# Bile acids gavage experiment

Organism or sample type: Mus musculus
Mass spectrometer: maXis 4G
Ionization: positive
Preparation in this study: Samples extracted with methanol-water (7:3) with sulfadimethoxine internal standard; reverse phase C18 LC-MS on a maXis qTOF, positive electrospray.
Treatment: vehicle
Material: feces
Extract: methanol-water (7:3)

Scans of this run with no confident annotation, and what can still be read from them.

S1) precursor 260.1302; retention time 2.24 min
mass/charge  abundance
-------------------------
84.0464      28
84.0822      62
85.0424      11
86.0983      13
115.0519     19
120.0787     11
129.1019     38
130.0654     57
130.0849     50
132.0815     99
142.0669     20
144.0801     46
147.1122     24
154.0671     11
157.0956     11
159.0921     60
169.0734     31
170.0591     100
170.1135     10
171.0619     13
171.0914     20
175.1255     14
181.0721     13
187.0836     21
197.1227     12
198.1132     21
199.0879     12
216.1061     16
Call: Fragments with one fitting formula: 130.0654 C9H8N+. Often a marker: 130.0654 (indole methylene); isomers are possible.

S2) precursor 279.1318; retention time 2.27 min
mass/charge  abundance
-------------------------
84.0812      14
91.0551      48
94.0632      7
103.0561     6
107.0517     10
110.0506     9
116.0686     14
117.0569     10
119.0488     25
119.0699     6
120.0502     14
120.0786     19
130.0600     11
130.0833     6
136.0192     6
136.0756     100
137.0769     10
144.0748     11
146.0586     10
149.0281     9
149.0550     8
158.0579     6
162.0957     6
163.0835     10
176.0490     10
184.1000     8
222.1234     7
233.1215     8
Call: Likely formula C14H18N2O4 ([M+H]+, ion C14H19N2O4+).
Annotated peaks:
84.0812 C5H10N+ (C9H9NO4 lost)
91.0551 C7H7+ (C7H12N2O4 lost)
119.0488 C8H7O+ (C6H12N2O3 lost)
119.0699 C5H11O3+ (C9H8N2O lost)
136.0756 C8H10NO+ (C6H9NO3 lost)
149.0550 C4H9N2O4+ (C10H10 lost)

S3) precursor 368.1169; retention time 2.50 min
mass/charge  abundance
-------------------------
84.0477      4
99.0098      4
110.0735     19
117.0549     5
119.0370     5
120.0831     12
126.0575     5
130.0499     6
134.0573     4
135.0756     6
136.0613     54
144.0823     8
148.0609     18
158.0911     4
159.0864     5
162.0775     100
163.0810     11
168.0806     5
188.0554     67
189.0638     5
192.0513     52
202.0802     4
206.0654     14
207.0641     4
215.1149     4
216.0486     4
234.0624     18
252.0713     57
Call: Neutral losses: C6H12O6 to 188.0554. Fragments with one fitting formula: 162.0775 C7H8N5+, 130.0499 C5H8NO3+, 117.0549 C5H9O3+.

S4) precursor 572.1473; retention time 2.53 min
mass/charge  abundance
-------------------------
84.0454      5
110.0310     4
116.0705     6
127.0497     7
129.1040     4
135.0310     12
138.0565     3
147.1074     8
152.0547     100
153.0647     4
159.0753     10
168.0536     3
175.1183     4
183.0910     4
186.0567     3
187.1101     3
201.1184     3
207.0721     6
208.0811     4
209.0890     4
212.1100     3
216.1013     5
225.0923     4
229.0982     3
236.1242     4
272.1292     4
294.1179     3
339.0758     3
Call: Fragments with one fitting formula: 127.0497 C5H7N2O2+, 116.0705 C5H10NO2+.

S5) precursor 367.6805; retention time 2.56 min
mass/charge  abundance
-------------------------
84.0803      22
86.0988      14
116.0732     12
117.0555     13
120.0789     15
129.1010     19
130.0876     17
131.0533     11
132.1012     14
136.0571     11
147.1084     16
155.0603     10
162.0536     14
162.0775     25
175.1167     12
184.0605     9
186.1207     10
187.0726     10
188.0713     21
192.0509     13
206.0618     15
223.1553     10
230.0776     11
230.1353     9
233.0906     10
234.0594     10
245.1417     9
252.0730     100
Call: Fragments with one fitting formula: 162.0775 C7H8N5+, 84.0803 C5H10N+. Often a marker: 84.0803 (lysine or pipecolate immonium); isomers are possible.

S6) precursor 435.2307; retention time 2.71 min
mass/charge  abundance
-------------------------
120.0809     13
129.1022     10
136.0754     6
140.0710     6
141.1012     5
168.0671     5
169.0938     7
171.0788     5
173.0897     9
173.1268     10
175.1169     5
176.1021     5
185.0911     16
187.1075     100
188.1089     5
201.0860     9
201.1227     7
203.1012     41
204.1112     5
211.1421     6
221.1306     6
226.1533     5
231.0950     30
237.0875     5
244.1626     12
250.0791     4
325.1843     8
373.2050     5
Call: Fragments with one fitting formula: 140.0710 C7H10NO2+, 136.0754 C8H10NO+, 129.1022 C6H13N2O+, 120.0809 C8H10N+.

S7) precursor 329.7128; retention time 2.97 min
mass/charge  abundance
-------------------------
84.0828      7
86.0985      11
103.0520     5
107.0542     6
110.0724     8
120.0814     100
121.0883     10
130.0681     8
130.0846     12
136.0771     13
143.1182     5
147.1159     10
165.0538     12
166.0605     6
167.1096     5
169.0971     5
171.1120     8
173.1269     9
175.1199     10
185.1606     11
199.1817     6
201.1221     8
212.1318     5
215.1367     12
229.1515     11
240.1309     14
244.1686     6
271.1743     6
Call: Fragments with one fitting formula: 120.0814 C8H10N+. Often a marker: 120.0814 (phenylalanine immonium); isomers are possible.

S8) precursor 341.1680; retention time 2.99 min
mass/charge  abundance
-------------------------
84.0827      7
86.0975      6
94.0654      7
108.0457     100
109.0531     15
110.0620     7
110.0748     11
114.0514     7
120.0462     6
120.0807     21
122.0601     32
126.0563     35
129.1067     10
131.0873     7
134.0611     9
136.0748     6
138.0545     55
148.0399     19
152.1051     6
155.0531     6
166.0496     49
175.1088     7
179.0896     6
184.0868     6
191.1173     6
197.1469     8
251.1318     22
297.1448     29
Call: Fragments with one fitting formula: 122.0601 C7H8NO+, 120.0807 C8H10N+, 94.0654 C6H8N+. Often a marker: 120.0807 (phenylalanine immonium); isomers are possible.

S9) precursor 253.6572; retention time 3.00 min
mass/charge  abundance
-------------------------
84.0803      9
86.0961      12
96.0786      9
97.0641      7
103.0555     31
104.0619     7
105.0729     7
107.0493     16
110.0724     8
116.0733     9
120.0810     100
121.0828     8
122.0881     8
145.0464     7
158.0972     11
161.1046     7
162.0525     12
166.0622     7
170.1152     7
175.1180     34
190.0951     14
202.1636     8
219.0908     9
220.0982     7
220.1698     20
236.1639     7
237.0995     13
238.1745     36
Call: Unassigned.

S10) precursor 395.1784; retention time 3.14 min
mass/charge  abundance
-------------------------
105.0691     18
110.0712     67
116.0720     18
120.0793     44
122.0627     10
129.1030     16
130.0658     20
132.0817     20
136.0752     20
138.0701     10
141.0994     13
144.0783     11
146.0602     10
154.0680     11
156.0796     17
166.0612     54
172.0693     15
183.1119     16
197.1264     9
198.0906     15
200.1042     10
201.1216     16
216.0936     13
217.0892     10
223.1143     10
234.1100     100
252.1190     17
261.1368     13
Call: Fragments with one fitting formula: 110.0712 C5H8N3+. Often a marker: 110.0712 (histidine immonium); isomers are possible.

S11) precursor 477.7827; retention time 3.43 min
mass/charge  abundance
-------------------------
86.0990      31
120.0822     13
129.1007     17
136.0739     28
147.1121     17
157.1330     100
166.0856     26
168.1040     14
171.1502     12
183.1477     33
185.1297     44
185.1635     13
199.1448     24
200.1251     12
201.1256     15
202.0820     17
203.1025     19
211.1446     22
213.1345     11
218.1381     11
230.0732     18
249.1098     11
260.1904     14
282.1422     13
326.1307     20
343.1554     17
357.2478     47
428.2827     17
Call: Fragments with one fitting formula: 147.1121 C6H15N2O2+.

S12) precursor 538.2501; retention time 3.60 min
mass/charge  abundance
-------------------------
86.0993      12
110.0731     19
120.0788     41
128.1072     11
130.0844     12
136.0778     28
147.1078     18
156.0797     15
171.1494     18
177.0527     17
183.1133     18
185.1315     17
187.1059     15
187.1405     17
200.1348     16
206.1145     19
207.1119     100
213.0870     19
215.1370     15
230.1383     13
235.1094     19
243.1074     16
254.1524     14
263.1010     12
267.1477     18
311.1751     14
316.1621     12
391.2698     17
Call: Tentative composition C27H37N3NaO7+. This ion alone may not settle the call.
Annotated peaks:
120.0788 C6H11NNa+
128.1072 C7H14NO+
156.0797 C11H10N+
171.1494 C9H19N2O+
177.0527 C8H10NaO3+
185.1315 C14H17+
187.1059 C6H16N2NaO3+
206.1145 C10H17NNaO2+
207.1119 C11H15N2O2+
213.0870 C9H13N2O4+
215.1370 C8H20N2NaO3+
230.1383 C11H20NO4+
235.1094 C15H16NaO+
254.1524 C15H21NNaO+
263.1010 C11H16N2NaO4+
267.1477 C15H20N2NaO+
311.1751 C19H23N2O2+
316.1621 C15H23N3NaO3+

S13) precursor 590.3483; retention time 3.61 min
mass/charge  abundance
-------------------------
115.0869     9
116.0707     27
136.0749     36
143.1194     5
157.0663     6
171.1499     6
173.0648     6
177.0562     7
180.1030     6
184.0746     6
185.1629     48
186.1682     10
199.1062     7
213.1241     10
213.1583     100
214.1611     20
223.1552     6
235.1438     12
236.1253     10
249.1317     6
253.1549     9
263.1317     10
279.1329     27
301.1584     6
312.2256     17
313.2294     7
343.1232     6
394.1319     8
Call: Tentative composition C30H48N5O7+. This scan alone may not settle the call.
Annotated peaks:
115.0869 C5H11N2O+
116.0707 C5H10NO2+
136.0749 C8H10NO+
171.1499 C9H19N2O+
213.1241 C10H17N2O3+
223.1552 C11H19N4O+
235.1438 C13H19N2O2+
253.1549 C13H21N2O3+
279.1329 C14H19N2O4+
301.1584 C22H21O+
343.1232 C13H19N4O7+
Ranked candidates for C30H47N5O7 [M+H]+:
CC(C)CC(N)C(=O)NC(C(=O)NC(C(=O)NC(Cc1ccc(O)cc1)C(=O)N1CCCC1C(=O)O)C(C)C)C(C)C, p=34%
other, p=66%

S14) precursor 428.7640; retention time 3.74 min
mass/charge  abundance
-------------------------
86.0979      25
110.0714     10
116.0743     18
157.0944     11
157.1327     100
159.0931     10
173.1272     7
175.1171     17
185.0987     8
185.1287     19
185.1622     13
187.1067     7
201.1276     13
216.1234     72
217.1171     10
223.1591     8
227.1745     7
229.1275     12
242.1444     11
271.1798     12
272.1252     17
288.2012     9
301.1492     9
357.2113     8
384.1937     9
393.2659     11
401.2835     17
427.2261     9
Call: Fragments with one fitting formula: 110.0714 C5H8N3+.

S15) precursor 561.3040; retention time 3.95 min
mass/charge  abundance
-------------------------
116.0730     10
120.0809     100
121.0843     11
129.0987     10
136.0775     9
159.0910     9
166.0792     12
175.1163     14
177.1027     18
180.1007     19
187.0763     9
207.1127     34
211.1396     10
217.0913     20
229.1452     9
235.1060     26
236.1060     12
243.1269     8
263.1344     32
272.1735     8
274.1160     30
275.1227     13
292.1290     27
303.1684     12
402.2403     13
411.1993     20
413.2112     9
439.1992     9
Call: Fragments with one fitting formula: 159.0910 C10H11N2+, 120.0809 C8H10N+. Often a marker: 120.0809 (phenylalanine immonium); isomers are possible.
